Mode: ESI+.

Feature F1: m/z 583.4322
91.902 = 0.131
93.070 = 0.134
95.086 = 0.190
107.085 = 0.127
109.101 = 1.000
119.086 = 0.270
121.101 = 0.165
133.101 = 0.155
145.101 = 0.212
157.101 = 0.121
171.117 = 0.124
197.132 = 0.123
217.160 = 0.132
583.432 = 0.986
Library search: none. Tentative formulas, best first: C32H59N2O7+ (87% of fragment height). Low-mass fragments fit 171.117 C13H15+, 157.101 C12H13+, 145.101 C11H13+, 133.101 C10H13+, 121.101 C9H13+, 119.086 C9H11+, 109.101 C8H13+, 107.085 C8H11+, 95.086 C7H11+, 93.070 C7H9+. Observed at 10.6 min.

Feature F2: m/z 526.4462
95.086 = 0.037
107.085 = 0.053 C8H11+
109.101 = 0.057 C8H13+
123.044 = 0.331 C7H7O2+
147.080 = 0.059 C10H11O+
161.133 = 0.152 C12H17+
171.117 = 0.052 C13H15+
189.127 = 0.171 C13H17O+
199.112 = 0.041 C14H15O+
207.138 = 0.075 C13H19O2+
217.122 = 0.050 C14H17O2+
235.133 = 0.261 C14H19O3+
253.144 = 1.000 C14H21O4+
477.393 = 0.068 C30H53O4+ (CH7NO lost)
Likely formula C31H56O5 ([M+NH4]+, ion C31H60NO5+). This scan alone may not settle the call. Observed at 10.7 min.
Ranked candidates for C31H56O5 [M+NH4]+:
bis(2-ethylhexyl) 2-[(E)-10-oxoundec-2-enyl]butanedioate, CCCCC(CC)COC(=O)CC(CC=CCCCCCCC(C)=O)C(=O)OCC(CC)CCCC 0.13
something else 0.87

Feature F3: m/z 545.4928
81.070 = 0.792 C6H9+
83.086 = 0.201 C6H11+
93.070 = 0.162 C7H9+
95.086 = 1.000 C7H11+
97.101 = 0.191 C7H13+
109.101 = 0.549 C8H13+
111.081 = 0.144 C7H11O+
121.101 = 0.205 C9H13+
123.117 = 0.285 C9H15+
125.096 = 0.144 C8H13O+
135.117 = 0.164 C10H15+
265.253 = 0.246 C18H33O+
279.232 = 0.620 C18H31O2+
283.264 = 0.225 C18H35O2+
Tentatively the lipid FA 36:3;O2 (C36H66O4, [M+H-H2O]+). Observed at 10.7 min.

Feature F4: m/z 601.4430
95.086 = 0.013
175.073 = 0.271 C9H12NaO2+
193.083 = 0.017 C9H14NaO3+
471.345 = 0.220 C28H48NaO4+
486.368 = 0.386 C29H51NaO4+•
487.378 = 0.025
601.443 = 1.000 C35H62NaO6+ precursor
Tentative composition C35H62NaO6+. Observed at 10.9 min.

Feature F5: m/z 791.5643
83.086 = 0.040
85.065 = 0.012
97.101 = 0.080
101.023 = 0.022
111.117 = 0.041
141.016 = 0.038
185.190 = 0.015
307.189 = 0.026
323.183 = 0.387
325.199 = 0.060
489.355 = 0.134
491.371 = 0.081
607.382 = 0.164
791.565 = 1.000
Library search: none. No formula scored well. Low-mass fragments fit 111.117 C8H15+, 101.023 C4H5O3+, 97.101 C7H13+, 83.086 C6H11+. Observed at 10.9 min.

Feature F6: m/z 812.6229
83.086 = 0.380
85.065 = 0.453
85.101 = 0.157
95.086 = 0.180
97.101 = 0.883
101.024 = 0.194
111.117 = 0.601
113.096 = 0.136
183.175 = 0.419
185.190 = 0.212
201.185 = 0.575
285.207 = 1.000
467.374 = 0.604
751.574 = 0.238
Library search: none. No formula scored well. Low-mass fragments fit 111.117 C8H15+, 101.024 C4H5O3+, 97.101 C7H13+, 95.086 C7H11+, 85.101 C6H13+, 85.065 C5H9O+, 83.086 C6H11+. Observed at 10.9 min.

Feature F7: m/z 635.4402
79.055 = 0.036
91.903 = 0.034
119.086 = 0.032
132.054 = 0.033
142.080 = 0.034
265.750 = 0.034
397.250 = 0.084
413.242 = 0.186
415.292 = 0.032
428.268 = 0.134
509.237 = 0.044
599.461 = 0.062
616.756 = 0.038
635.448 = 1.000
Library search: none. No formula scored well. Low-mass fragments fit 119.086 C9H11+, 79.055 C6H7+. Observed at 11.0 min.

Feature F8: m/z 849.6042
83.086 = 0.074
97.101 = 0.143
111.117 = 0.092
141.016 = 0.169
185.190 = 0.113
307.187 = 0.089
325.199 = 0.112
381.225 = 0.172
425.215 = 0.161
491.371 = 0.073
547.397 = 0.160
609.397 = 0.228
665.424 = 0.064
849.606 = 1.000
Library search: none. No formula scored well. Low-mass fragments fit 111.117 C8H15+, 97.101 C7H13+, 83.086 C6H11+. Observed at 11.1 min.

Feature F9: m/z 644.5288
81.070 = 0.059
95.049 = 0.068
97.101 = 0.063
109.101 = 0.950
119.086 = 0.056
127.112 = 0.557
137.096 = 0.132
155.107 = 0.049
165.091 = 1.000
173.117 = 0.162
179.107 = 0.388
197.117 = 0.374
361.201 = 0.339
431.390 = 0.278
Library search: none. Tentative formulas, best first: C37H74NO5S+ (86% of fragment height). Low-mass fragments fit 137.096 C9H13O+, 127.112 C8H15O+, 119.086 C9H11+, 109.101 C8H13+, 97.101 C7H13+, 81.070 C6H9+. Observed at 11.2 min.

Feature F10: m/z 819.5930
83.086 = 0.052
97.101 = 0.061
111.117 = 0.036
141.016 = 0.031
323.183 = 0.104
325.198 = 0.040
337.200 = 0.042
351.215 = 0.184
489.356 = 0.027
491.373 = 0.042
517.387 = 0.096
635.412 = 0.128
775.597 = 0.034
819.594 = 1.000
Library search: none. No formula scored well. Low-mass fragments fit 111.117 C8H15+, 97.101 C7H13+, 83.086 C6H11+. Observed at 11.4 min.

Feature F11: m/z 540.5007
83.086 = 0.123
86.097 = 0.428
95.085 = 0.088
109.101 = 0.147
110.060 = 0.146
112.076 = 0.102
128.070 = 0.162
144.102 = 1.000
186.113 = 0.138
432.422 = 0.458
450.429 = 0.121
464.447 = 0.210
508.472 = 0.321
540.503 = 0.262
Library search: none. Tentative formulas, best first: C33H66NO4+ (84% of fragment height). Under C33H66NO4+: main product ions: 508.472 C32H62NO3+, 464.447 C30H58NO2+, 450.429 C29H56NO2+, 186.113 C9H16NO3+, 109.101 C8H13+, 95.085 C7H11+, 83.086 C6H11+. Observed at 11.5 min.

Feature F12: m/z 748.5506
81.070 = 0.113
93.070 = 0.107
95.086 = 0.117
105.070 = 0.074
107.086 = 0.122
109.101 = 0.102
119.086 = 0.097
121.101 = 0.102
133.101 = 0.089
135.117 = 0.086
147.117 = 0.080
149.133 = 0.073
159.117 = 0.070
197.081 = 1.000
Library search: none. Tentative formulas, best first: C40H79NO9P+ (100% of fragment height); C47H74NO6+ (100% of fragment height). The first would be C40H78NO9P as [M+H]+. Under C40H79NO9P+: fragments: 197.081 C10H13O4+, 159.117 C12H15+, 149.133 C11H17+, 147.117 C11H15+, 135.117 C10H15+, 133.101 C10H13+, 121.101 C9H13+, 119.086 C9H11+, 109.101 C8H13+, 107.086 C8H11+, 105.070 C8H9+, 95.086 C7H11+, 93.070 C7H9+, 81.070 C6H9+. Observed at 11.5 min.

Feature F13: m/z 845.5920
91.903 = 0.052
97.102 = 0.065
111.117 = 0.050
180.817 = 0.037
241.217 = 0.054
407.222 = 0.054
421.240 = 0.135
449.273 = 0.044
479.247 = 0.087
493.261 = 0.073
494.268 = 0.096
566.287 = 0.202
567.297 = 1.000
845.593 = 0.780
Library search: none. No formula scored well. Low-mass fragments fit 111.117 C8H15+, 97.102 C7H13+. Observed at 11.6 min.

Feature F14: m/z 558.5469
75.044 = 0.434 C3H7O2+
81.070 = 0.800 C6H9+
83.086 = 0.806 C6H11+
85.101 = 0.304 C6H13+
93.055 = 0.287 C3H9O3+
95.086 = 1.000 C7H11+
97.101 = 0.697 C7H13+
109.101 = 0.617 C8H13+
111.117 = 0.275 C8H15+
123.117 = 0.353 C9H15+
125.132 = 0.155 C9H17+
137.133 = 0.214 C10H17+
221.226 = 0.187 C16H29+
239.237 = 0.383 C16H31O+
Tentative composition C34H72NO4+. This ion alone may not settle the call. Observed at 11.9 min.

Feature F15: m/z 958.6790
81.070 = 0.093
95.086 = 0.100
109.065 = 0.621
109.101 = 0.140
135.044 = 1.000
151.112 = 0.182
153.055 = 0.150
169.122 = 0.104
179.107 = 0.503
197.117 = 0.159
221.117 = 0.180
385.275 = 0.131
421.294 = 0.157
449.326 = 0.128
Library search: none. No formula scored well. Low-mass fragments fit 169.122 C10H17O2+, 153.055 C8H9O3+, 109.101 C8H13+, 109.065 C7H9O+, 95.086 C7H11+, 81.070 C6H9+. Observed at 12.0 min.

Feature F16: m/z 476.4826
81.070 = 0.075 C6H9+
83.086 = 0.149 C6H11+
95.085 = 0.055 C7H11+
97.101 = 0.134 C7H13+
109.101 = 0.036 C8H13+
111.117 = 0.041 C8H15+
121.101 = 0.082 C9H13+
123.117 = 0.043 C9H15+
135.117 = 0.059 C10H15+
237.222 = 0.046 C16H29O+
240.269 = 0.605 C16H34N+
254.248 = 0.034 C16H32NO+
266.248 = 0.106 C17H32NO+
476.483 = 1.000 C32H62NO+ precursor
Tentative composition C32H62NO+. Observed at 12.1 min.

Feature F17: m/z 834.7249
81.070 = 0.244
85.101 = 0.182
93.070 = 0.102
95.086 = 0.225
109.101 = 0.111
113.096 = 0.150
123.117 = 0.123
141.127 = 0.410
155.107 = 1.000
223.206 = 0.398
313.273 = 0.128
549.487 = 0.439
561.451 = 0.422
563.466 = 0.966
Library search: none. No formula scored well. Low-mass fragments fit 141.127 C9H17O+, 123.117 C9H15+, 109.101 C8H13+, 95.086 C7H11+, 93.070 C7H9+, 85.101 C6H13+, 81.070 C6H9+. Observed at 12.5 min.

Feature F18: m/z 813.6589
81.070 = 0.030 C6H9+
91.903 = 0.023
95.086 = 0.037 C7H11+
123.117 = 0.018 C9H15+
155.107 = 0.034 C9H15O2+
207.868 = 0.018
291.193 = 0.262 C16H28NaO3+
323.263 = 0.020
331.223 = 0.020
359.794 = 0.024
557.419 = 0.101 C33H58NaO5+
585.450 = 0.161 C35H62NaO5+
663.804 = 0.019
813.659 = 1.000 C49H90NaO7+ precursor
Tentative composition C49H90NaO7+. Observed at 12.5 min.

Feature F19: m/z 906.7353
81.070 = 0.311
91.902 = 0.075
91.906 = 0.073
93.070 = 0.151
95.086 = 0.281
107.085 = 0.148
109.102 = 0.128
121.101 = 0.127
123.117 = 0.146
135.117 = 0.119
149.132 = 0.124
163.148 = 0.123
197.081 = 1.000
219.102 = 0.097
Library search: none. No formula scored well. Low-mass fragments fit 163.148 C12H19+, 149.132 C11H17+, 135.117 C10H15+, 123.117 C9H15+, 121.101 C9H13+, 109.102 C8H13+, 107.085 C8H11+, 95.086 C7H11+, 93.070 C7H9+, 81.070 C6H9+. Observed at 12.5 min.

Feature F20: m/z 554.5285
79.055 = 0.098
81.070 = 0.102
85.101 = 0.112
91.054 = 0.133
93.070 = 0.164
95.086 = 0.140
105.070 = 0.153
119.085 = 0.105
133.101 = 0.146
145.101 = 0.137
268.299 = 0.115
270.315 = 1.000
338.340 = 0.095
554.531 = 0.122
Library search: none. Tentative formulas, best first: C38H68NO+ (96% of fragment height). The first would be C38H67NO as [M+H]+. Under C38H68NO+: assigned ions: 270.315 C18H40N+, 268.299 C18H38N+, 145.101 C11H13+, 133.101 C10H13+, 119.085 C9H11+, 105.070 C8H9+, 95.086 C7H11+, 93.070 C7H9+, 91.054 C7H7+, 85.101 C6H13+, 81.070 C6H9+, 79.055 C6H7+. Observed at 12.8 min.

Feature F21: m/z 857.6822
81.070 = 0.035 C6H9+
85.101 = 0.030 C6H13+
91.904 = 0.044
95.086 = 0.058 C7H11+
123.117 = 0.023 C9H15+
307.188 = 0.396 C16H28NaO4+
347.218 = 0.036 C19H32NaO4+
395.982 = 0.024
447.462 = 0.023
506.658 = 0.027
579.246 = 0.024
601.446 = 0.253 C35H62NaO6+
695.898 = 0.028
857.684 = 1.000 C51H94NaO8+ precursor
Likely formula C51H94O8 ([M+Na]+, ion C51H94NaO8+). Observed at 13.5 min.

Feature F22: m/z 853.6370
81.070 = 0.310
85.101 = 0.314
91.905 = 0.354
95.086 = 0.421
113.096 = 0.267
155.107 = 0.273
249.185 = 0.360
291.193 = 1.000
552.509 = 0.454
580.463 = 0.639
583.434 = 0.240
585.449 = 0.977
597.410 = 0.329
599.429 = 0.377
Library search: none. No formula scored well. Low-mass fragments fit 95.086 C7H11+, 85.101 C6H13+, 81.070 C6H9+. Observed at 13.6 min.

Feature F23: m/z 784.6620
81.070 = 0.321 C6H9+
93.070 = 0.140 C7H9+
95.086 = 0.390 C7H11+
107.086 = 0.165 C8H11+
109.101 = 0.238 C8H13+
119.085 = 0.113 C9H11+
121.101 = 0.185 C9H13+
123.117 = 0.132 C9H15+
135.117 = 0.167 C10H15+
147.117 = 0.110 C11H15+
149.133 = 0.112 C11H17+
151.076 = 1.000 C9H11O2+
191.107 = 0.414 C12H15O2+
205.122 = 0.117 C13H17O2+
Tentative composition C53H86NO3+. Observed at 13.6 min.

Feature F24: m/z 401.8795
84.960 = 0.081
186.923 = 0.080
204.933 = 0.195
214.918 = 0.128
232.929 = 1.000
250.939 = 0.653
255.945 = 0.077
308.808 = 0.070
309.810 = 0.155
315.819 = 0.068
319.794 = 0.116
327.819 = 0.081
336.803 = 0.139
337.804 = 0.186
Reads as inorganic or metal-containing ion. Observed at 13.8 min.

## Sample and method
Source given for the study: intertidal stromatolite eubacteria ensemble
Mass spectrometer: Q Exactive
Preparation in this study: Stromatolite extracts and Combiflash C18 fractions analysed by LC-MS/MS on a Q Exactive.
Setting: intertidal pool
Dataset: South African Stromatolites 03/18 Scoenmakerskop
